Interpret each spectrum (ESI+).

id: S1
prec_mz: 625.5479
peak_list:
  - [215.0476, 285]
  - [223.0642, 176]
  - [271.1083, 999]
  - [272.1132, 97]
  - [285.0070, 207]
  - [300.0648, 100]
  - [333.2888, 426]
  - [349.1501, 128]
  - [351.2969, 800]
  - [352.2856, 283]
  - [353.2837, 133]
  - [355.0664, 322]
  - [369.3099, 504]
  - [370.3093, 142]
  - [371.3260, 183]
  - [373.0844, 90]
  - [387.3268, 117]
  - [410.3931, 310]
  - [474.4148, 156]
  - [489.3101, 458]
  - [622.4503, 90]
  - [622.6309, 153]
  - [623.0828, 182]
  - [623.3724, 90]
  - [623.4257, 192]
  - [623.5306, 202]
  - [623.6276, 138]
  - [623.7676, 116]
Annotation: Composition C37H73N2O5+; not identified further. A better scan would help confirm this. It comes off at 712 s.

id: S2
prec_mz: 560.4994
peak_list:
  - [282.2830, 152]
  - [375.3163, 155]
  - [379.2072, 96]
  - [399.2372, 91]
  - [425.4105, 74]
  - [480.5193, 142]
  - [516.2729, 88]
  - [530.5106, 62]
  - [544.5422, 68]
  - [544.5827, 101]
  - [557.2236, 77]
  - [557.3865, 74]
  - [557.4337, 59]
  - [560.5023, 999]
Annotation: Composition C34H67NNaO3+; not identified further. Another ion of the same compound would help confirm this. It comes off at 717 s.

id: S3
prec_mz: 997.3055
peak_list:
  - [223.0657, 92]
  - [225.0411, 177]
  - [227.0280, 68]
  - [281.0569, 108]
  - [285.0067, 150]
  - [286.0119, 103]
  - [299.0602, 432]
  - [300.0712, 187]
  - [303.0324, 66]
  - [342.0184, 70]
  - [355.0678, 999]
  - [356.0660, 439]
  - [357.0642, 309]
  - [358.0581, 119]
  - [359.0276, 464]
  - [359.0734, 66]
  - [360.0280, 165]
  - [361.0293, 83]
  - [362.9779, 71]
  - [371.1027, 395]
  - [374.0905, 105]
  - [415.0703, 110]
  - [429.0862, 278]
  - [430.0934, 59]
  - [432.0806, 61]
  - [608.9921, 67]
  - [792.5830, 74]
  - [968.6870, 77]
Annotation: Likely siloxane background ion. (p = 0.95). It comes off at 720 s.

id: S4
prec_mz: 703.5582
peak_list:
  - [223.0611, 34]
  - [251.2373, 23, "C17H31O+"]
  - [267.1730, 21]
  - [341.0253, 28]
  - [348.3297, 24]
  - [356.0768, 28]
  - [357.2856, 22, "C21H38N2NaO+"]
  - [365.3172, 23]
  - [375.2955, 33]
  - [376.3046, 21, "C20H42NO5+"]
  - [380.2509, 21]
  - [393.3116, 26, "C23H41N2O3+"]
  - [411.3211, 142]
  - [412.3084, 25]
  - [429.3379, 60]
  - [437.2033, 25]
  - [563.5001, 130]
  - [564.5085, 32]
  - [589.4787, 217, "C35H66NaO5+ (loss of C5H10N2O)"]
  - [590.4768, 116]
  - [685.5491, 77, "C40H74N2NaO5+ (loss of H2O)"]
  - [686.5347, 71, "C40H73NNaO6+ (loss of NH3)"]
  - [690.5564, 39]
  - [700.4624, 62]
  - [700.5685, 50]
  - [701.4569, 32]
  - [701.6041, 26]
  - [703.5572, 999, "C40H76N2NaO6+ precursor"]
Annotation: C40H76N2NaO6+; most likely C40H76N2O6 as [M+Na]+. No structure assigned. Another ion of the same compound would help confirm this. (p = 0.80). It comes off at 722 s.

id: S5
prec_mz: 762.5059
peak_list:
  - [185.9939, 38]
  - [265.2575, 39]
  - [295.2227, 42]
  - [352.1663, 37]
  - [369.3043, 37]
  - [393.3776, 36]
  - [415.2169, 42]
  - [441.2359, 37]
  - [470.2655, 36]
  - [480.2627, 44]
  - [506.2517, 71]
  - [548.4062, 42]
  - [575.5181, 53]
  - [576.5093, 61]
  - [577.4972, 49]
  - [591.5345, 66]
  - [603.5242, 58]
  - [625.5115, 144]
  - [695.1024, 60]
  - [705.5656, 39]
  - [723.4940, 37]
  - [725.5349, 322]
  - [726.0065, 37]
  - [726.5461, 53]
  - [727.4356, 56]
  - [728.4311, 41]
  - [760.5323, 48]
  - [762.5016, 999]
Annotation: Tentative composition C41H74NNaO8P+. A better scan would help confirm this. It comes off at 725 s.

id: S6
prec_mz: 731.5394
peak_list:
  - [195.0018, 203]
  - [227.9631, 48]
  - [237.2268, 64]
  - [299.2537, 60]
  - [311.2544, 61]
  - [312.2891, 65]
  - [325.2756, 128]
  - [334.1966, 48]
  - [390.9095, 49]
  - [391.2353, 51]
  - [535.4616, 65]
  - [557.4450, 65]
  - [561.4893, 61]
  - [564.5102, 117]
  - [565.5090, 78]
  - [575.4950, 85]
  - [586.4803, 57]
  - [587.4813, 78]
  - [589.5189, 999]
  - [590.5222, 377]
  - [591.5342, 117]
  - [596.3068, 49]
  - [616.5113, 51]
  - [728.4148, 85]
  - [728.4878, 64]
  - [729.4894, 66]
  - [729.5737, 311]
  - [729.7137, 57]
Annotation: Tentative composition C40H77NO8P+. It comes off at 727 s.

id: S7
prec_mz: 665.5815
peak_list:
  - [176.1492, 71]
  - [221.1209, 95]
  - [237.2211, 285, "C16H29O+"]
  - [254.1444, 78]
  - [254.2505, 100]
  - [333.2902, 172, "C21H37N2O+"]
  - [351.3008, 603, "C21H39N2O2+"]
  - [352.2978, 268]
  - [365.3151, 110, "C22H41N2O2+"]
  - [369.3105, 999, "C21H41N2O3+"]
  - [370.3111, 305]
  - [383.3216, 137]
  - [387.3192, 224]
  - [389.3376, 88, "C21H45N2O4+"]
  - [393.0694, 68]
  - [411.3531, 255]
  - [412.3837, 71]
  - [428.9651, 76]
  - [445.9011, 72]
  - [495.2754, 71]
  - [523.4683, 119]
  - [549.4808, 75]
  - [563.5073, 103, "C39H65NO+•"]
  - [564.5079, 115]
  - [564.5408, 73]
  - [571.7043, 79]
  - [663.3640, 68]
  - [665.5834, 129, "C40H77N2O5+ precursor"]
Annotation: Tentative composition C40H77N2O5+. (p = 0.81). It comes off at 730 s.

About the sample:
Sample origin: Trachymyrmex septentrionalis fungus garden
Instrument: maXis
Material: fungus garden
Extract: dichloromethane/methanol
Method: C18 reversed phase, ESI, maXis Q-TOF
Dataset: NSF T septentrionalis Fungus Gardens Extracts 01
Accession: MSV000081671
